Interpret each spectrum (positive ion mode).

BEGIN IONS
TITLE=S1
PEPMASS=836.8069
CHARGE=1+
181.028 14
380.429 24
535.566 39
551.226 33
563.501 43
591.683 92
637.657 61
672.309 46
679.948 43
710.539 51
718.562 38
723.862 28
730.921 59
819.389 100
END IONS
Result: Best ion formula, uncertain: C53H106NO5+. Retention 72.2 min.

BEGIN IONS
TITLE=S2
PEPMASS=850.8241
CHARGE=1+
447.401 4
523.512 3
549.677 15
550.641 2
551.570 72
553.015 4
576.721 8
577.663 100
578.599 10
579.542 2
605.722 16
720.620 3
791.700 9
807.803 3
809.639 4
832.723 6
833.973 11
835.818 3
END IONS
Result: Best ion formula, uncertain: C54H108NO5+. Retention 72.2 min.

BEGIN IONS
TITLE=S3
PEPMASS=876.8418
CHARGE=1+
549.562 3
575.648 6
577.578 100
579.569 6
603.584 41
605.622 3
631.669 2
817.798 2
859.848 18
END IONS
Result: Best ion formula, uncertain: C56H110NO5+. A better scan would help confirm this. Retention 72.2 min.
Peak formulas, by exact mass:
- 575.648: C41H83+
- 579.569: C38H75O3+

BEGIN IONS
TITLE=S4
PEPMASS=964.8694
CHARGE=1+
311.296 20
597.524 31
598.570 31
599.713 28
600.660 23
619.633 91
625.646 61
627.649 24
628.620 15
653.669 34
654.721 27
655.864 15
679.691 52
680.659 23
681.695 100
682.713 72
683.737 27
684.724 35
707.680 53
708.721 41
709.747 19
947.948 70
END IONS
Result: Best ion formula, uncertain: C63H114NO5+. A better scan would help confirm this. Retention 72.2 min.

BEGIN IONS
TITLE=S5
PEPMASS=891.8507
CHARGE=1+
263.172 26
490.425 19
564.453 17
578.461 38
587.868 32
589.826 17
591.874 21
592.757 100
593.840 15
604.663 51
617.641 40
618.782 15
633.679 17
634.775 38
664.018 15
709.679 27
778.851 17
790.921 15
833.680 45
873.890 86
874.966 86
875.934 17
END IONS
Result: Best ion formula, uncertain: C56H111N2O5+. Another ion of the same compound would help confirm this. Retention 72.3 min.

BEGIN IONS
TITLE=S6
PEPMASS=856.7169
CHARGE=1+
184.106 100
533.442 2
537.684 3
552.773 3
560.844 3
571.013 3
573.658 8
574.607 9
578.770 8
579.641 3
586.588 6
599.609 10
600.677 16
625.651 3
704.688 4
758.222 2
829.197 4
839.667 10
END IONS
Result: Best ion formula, uncertain: C50H99NO7P+. A better scan would help confirm this. Retention 72.3 min.

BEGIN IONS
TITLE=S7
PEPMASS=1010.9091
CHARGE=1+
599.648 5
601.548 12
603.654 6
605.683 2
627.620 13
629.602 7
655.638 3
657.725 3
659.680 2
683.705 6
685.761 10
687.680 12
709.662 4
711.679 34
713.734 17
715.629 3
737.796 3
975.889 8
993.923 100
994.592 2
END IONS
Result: Best ion formula, uncertain: C65H120NO6+. Some main peaks are unassigned, so the spectrum may be mixed. Retention 72.3 min.

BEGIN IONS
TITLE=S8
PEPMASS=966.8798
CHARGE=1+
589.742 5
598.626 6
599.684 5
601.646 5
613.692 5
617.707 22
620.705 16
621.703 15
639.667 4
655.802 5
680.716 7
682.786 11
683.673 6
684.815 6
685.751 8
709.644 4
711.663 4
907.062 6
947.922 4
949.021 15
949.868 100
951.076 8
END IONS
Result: Best ion formula, uncertain: C63H116NO5+. A better scan would help confirm this. Retention 72.3 min.

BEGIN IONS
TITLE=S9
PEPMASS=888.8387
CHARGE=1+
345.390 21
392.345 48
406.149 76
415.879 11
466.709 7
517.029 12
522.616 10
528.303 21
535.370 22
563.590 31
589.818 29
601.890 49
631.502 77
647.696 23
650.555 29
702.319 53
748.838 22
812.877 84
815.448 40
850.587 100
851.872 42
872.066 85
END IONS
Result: Ion formula C57H110NO5+; adduct and structure open. Another ion of the same compound would help confirm this. Some main peaks are unassigned, so the spectrum may be mixed. Retention 72.3 min.

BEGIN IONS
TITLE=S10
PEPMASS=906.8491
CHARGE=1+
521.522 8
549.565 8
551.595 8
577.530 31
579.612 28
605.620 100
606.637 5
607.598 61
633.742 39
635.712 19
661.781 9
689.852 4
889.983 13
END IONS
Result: Ion C57H112NO6+, likely [M+NH4]+ of C57H108O6; structure open. Retention 72.3 min.

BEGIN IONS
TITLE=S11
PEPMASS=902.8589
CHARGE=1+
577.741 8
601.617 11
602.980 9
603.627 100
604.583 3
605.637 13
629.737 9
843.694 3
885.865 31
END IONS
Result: Best ion formula, uncertain: C58H112NO5+. A better scan would help confirm this. Retention 72.4 min.

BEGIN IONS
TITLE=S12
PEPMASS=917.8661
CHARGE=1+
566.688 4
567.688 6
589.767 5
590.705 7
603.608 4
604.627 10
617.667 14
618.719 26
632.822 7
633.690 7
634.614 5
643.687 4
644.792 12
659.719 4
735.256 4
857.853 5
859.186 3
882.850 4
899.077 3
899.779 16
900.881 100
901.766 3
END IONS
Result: Best ion formula, uncertain: C58H113N2O5+. Another ion of the same compound would help confirm this. Retention 72.4 min.

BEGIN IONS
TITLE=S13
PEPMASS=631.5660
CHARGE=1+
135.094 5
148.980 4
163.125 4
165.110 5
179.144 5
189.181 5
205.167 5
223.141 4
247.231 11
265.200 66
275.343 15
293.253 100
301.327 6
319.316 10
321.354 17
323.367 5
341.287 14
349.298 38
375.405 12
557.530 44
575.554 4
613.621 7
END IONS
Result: Ion formula C41H75O4+; adduct and structure open. A better scan would help confirm this. Retention 72.4 min.

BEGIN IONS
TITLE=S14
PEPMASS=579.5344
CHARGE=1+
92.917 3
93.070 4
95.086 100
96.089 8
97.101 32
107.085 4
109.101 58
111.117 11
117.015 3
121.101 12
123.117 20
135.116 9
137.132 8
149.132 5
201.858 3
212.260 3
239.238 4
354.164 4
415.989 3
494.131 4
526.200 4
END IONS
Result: Best ion formula, uncertain: C37H71O4+. Retention 72.4 min.
Peak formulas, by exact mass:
- 95.086: C7H11+
- 97.101: C7H13+
- 109.101: C8H13+
- 111.117: C8H15+
- 121.101: C9H13+
- 123.117: C9H15+
- 135.116: C10H15+
- 137.132: C10H17+
- 149.132: C11H17+
- 239.238: C16H31O+

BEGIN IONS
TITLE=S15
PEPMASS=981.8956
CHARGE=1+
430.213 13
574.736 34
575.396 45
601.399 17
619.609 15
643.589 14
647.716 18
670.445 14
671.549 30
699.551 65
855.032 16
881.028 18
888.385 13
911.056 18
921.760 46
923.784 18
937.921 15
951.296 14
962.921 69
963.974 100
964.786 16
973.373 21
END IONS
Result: Best ion formula, uncertain: C63H117N2O5+. Another ion of the same compound would help confirm this. Retention 72.4 min.

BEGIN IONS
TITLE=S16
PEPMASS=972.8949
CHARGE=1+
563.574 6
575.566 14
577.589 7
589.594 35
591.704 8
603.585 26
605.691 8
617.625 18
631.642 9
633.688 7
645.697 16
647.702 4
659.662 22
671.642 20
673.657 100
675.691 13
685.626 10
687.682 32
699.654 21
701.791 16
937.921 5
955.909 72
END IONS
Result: Best ion formula, uncertain: C62H118NO6+. Retention 72.5 min.

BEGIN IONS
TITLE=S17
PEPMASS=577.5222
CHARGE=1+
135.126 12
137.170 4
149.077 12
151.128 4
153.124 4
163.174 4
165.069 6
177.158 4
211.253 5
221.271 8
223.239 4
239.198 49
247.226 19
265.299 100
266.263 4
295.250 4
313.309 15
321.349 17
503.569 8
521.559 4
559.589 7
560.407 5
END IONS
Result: Ion formula C37H69O4+; adduct and structure open. A better scan would help confirm this. Retention 72.5 min.

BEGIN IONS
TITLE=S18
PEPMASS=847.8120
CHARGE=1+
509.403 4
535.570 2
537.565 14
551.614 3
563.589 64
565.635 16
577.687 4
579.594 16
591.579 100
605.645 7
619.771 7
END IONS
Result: Best ion formula, uncertain: C55H107O5+. A better scan would help confirm this. Some main peaks are unassigned, so the spectrum may be mixed. Retention 72.5 min.

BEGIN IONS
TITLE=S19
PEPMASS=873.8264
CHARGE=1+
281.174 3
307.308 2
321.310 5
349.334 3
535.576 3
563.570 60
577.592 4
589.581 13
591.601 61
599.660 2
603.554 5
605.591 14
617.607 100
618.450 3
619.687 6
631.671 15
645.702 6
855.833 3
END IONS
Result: Best ion formula, uncertain: C57H109O5+. Retention 72.5 min.

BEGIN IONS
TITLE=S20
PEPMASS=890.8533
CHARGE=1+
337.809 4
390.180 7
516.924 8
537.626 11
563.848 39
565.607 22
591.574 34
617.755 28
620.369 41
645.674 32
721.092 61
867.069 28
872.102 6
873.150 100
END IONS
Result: Best ion formula, uncertain: C57H112NO5+. Some main peaks are unassigned, so the spectrum may be mixed. Retention 72.6 min.

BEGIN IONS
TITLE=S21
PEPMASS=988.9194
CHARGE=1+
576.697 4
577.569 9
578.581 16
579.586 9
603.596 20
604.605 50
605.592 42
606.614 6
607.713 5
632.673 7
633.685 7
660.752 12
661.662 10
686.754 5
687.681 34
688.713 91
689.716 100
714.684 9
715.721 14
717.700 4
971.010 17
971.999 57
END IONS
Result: Best ion formula, uncertain: C63H120NO6+. What was isolated is the M+2 isotope of that ion. Retention 72.6 min.

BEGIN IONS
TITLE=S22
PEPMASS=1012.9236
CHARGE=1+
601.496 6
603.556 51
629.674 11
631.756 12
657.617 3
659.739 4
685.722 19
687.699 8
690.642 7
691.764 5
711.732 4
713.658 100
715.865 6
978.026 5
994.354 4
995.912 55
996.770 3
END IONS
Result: Best ion formula, uncertain: C65H122NO6+. Retention 72.6 min.

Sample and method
Organism or sample type: Homo sapiens
MS platform: LTQ Orbitrap Velos
Method: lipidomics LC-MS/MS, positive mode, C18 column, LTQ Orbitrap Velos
Time: 48 h
Treatment: pandemic H1N1 influenza virus (Cal04)
Material: cultured lung cells, lipid extract
Strain: Calu-3
Extract: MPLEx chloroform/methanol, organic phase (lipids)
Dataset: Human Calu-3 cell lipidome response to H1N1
Keywords: omics, lipidomics, H7N9
Repository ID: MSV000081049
